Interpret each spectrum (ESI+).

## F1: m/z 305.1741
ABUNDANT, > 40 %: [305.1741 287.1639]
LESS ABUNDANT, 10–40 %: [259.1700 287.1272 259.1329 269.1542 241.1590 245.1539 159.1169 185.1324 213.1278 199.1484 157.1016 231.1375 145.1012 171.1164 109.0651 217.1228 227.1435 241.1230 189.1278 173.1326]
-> Low-mass fragments fit 173.1326 C13H17+, 159.1169 C12H15+, 109.0651 C7H9O+. Eluted at 6.9 min.

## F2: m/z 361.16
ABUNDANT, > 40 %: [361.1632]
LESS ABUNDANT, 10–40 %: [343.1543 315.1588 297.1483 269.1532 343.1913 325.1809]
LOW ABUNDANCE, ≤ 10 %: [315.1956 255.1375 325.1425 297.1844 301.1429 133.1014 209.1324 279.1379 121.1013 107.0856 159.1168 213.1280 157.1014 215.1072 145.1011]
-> Low-mass fragments fit 159.1168 C12H15+, 133.1014 C10H13+, 121.1013 C9H13+, 107.0856 C8H11+. Eluted at 6.9 min.

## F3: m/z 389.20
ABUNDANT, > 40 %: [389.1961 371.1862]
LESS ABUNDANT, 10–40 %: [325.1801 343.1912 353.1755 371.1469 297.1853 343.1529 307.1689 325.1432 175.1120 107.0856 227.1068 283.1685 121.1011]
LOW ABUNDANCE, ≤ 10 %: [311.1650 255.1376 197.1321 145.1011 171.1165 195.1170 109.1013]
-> Low-mass fragments fit 171.1165 C13H15+, 121.1011 C9H13+, 109.1013 C8H13+, 107.0856 C8H11+. Eluted at 6.9 min.

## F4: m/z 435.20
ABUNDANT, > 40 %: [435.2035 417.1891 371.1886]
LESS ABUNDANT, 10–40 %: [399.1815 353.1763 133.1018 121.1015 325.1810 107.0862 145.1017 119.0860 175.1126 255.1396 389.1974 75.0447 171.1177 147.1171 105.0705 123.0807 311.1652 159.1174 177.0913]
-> Low-mass fragments fit 159.1174 C12H15+, 147.1171 C11H15+, 133.1018 C10H13+, 123.0807 C8H11O+, 121.1015 C9H13+, 119.0860 C9H11+, 107.0862 C8H11+, 105.0705 C8H9+, 75.0447 C3H7O2+. Eluted at 7.0 min.

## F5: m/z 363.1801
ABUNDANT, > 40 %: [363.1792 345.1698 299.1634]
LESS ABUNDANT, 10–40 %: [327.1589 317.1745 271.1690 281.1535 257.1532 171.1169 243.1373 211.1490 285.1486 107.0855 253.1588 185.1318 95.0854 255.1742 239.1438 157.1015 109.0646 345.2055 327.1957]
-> Low-mass fragments fit 171.1169 C13H15+, 109.0646 C7H9O+, 107.0855 C8H11+, 95.0854 C7H11+. Eluted at 7.0 min.

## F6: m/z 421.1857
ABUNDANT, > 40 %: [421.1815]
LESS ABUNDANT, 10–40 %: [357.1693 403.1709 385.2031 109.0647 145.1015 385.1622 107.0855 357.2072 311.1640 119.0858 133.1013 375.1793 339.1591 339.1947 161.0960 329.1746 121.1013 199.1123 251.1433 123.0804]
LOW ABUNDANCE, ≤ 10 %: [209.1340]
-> Low-mass fragments fit 133.1013 C10H13+, 123.0804 C8H11O+, 121.1013 C9H13+, 119.0858 C9H11+, 109.0647 C7H9O+, 107.0855 C8H11+. Eluted at 7.1 min.

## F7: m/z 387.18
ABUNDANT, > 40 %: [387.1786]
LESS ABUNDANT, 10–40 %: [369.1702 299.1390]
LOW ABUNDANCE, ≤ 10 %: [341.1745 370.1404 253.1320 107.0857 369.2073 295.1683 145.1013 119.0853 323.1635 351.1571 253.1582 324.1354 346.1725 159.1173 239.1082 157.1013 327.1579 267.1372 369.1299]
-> Low-mass fragments fit 159.1173 C12H15+, 119.0853 C9H11+, 107.0857 C8H11+. Eluted at 7.1 min.

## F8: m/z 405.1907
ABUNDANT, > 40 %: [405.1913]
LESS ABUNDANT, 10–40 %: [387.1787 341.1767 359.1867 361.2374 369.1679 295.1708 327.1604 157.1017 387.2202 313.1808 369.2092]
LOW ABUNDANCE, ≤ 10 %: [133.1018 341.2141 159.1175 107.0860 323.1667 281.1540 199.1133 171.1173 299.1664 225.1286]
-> Low-mass fragments fit 171.1173 C13H15+, 159.1175 C12H15+, 133.1018 C10H13+, 107.0860 C8H11+. Eluted at 7.1 min.

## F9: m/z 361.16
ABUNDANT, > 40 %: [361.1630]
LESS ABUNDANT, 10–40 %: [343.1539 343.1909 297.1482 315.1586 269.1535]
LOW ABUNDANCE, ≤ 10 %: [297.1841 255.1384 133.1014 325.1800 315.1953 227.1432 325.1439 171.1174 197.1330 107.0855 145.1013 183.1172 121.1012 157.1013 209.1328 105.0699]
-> Likely calcium adduct ion: CaC15H31NO4S+. Eluted at 7.1 min.

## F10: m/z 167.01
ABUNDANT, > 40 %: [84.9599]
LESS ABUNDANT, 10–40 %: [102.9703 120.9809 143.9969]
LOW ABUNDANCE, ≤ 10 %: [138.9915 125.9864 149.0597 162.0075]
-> Likely calcium adduct ion: CaC3H8N2O2Na+. Eluted at 7.1 min.

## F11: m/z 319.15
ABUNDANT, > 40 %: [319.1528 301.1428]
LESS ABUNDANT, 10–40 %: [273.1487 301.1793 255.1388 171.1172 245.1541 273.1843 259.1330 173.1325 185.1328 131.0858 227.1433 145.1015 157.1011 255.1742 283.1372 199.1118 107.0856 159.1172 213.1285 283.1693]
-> Low-mass fragments fit 173.1325 C13H17+, 131.0858 C10H11+, 107.0856 C8H11+. Eluted at 7.2 min.

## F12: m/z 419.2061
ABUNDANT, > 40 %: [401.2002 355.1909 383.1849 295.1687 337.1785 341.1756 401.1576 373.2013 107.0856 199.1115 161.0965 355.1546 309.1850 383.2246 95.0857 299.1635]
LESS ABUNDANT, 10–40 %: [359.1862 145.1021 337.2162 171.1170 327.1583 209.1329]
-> Low-mass fragments fit 171.1170 C13H15+, 107.0856 C8H11+, 95.0857 C7H11+. Eluted at 7.2 min.

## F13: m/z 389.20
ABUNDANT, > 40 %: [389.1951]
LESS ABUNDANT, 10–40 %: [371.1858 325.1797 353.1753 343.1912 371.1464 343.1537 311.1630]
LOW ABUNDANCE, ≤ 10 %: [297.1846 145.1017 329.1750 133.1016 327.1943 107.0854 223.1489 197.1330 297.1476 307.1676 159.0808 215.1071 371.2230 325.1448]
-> Reads as metal adduct ion. Eluted at 7.2 min.

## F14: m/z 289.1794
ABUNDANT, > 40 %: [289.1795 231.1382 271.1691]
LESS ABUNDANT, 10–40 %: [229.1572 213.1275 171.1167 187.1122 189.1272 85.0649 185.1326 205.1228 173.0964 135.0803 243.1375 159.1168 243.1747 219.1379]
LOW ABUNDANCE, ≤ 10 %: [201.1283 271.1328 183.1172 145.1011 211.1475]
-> Low-mass fragments fit 171.1167 C13H15+, 159.1168 C12H15+, 135.0803 C9H11O+, 85.0649 C5H9O+. Eluted at 7.2 min.

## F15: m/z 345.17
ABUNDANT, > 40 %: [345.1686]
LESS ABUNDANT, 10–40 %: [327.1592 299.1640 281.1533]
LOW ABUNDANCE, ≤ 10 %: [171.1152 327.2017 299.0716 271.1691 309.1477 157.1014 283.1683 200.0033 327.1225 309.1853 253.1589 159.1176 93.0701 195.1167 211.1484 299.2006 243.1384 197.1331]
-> Low-mass fragments fit 93.0701 C7H9+. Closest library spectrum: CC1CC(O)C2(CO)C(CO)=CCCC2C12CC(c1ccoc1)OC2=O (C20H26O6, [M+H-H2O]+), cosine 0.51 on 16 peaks; too weak to name it. Eluted at 7.2 min.

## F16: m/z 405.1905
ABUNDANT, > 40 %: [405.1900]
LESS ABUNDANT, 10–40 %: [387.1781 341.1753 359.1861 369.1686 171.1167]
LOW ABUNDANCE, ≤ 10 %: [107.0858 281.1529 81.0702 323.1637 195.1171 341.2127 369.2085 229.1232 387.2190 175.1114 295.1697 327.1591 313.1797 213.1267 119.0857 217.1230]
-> Low-mass fragments fit 171.1167 C13H15+, 119.0857 C9H11+, 107.0858 C8H11+, 81.0702 C6H9+. Eluted at 7.2 min.

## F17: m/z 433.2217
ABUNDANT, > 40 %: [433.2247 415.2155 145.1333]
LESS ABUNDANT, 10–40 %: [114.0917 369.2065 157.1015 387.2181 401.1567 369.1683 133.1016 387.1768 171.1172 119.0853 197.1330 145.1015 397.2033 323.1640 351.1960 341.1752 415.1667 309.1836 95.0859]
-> Low-mass fragments fit 171.1172 C13H15+, 145.1333 C7H17N2O+, 133.1016 C10H13+, 119.0853 C9H11+, 114.0917 C6H12NO+, 95.0859 C7H11+. Eluted at 7.2 min.

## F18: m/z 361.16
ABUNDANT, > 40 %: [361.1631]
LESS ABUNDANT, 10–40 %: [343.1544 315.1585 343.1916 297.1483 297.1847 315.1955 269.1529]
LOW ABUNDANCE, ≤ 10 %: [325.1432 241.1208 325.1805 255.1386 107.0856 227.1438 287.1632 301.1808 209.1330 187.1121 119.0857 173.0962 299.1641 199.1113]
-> Low-mass fragments fit 119.0857 C9H11+, 107.0856 C8H11+. Eluted at 7.2 min.

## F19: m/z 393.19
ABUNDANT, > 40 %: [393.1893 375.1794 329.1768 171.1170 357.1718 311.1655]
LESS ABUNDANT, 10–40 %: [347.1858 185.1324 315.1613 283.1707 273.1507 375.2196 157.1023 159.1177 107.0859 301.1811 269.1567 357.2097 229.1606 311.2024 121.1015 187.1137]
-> Low-mass fragments fit 171.1170 C13H15+, 121.1015 C9H13+, 107.0859 C8H11+. Eluted at 7.3 min.

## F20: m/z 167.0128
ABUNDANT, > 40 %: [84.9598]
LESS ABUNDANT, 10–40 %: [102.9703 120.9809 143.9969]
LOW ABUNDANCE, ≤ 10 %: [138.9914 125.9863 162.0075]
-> Reads as inorganic or metal-containing ion. Eluted at 7.3 min.

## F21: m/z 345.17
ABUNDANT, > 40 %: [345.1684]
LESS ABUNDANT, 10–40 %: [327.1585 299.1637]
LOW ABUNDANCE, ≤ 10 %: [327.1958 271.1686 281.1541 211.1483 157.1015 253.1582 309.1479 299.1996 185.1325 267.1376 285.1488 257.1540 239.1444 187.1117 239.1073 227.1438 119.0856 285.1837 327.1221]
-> Low-mass fragments fit 119.0856 C9H11+. Eluted at 7.3 min.

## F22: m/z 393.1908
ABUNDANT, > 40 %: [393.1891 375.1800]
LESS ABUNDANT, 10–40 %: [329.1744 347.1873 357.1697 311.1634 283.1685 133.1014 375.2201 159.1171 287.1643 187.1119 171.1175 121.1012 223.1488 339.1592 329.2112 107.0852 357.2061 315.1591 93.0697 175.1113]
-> Low-mass fragments fit 171.1175 C13H15+, 159.1171 C12H15+, 133.1014 C10H13+, 121.1012 C9H13+, 107.0852 C8H11+, 93.0697 C7H9+. Eluted at 7.4 min.

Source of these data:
Source given for the study: environmental samples
Acquired on: Q Exactive
Study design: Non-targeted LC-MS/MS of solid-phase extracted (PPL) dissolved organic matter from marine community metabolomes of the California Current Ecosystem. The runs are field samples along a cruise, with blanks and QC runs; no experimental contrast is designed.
Material: seawater dissolved organic matter
Method: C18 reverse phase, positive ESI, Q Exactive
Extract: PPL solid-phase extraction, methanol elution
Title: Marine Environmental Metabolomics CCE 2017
